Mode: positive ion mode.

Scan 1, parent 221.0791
[181.0836:100]
[90.9767:62]
[221.0778:55] <precursor>
[123.0417:41] <C5H8NaO2+>
[203.0585:19]
[175.0276:18]
[185.0810:17] <C9H13O4+>
[124.0755:16]
[84.9598:15]
[119.0491:10] <C8H7O+>
[58.0657:9]
[125.0597:9] <C7H9O2+>
[178.1228:9]
[145.0497:8] <C6H9O4+>
[87.0441:7] <C4H7O2+>
[193.0383:7]
[179.0686:4]
[161.0960:4]
[105.0337:4]
[139.0749:4]
[81.0702:4]
[57.0705:4]
[124.0455:3]
[56.9652:3]
[95.0855:3]
[128.9861:3]
[167.0705:3]
[157.0175:3]
Best ion formula, uncertain: C10H14NaO4+. Estimated probability 0.64. Observed at 73 s.

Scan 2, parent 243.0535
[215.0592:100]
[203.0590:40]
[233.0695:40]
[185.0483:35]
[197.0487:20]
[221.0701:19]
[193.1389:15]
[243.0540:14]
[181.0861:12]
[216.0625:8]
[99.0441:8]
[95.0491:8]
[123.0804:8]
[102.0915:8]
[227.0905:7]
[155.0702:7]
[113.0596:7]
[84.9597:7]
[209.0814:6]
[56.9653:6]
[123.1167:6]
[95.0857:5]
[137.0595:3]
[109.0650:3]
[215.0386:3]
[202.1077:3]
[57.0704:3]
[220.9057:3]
Mass differences fit CO to 215.0592, CH2O2 to 197.0487. Low-mass fragments fit 95.0857 C7H11+. Observed at 73 s.

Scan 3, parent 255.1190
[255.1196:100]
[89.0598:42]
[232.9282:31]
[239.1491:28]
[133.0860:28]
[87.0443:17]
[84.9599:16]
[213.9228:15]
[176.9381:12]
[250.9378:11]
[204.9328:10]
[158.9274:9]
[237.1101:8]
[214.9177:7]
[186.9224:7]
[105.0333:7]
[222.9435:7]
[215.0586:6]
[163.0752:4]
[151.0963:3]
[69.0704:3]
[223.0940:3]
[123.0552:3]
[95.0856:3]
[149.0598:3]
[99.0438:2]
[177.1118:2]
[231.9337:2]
Best ion formula, uncertain: C11H20NaO5+. A better scan would help confirm this. Observed at 74 s.

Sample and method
Source: Homo sapiens
Instrument: Q Exactive
Study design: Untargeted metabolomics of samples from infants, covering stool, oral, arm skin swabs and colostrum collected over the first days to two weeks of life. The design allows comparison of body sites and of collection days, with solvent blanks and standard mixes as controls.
Extract: ethanol-water (9:1)
Time: day 1
Material: arm skin swab
Method: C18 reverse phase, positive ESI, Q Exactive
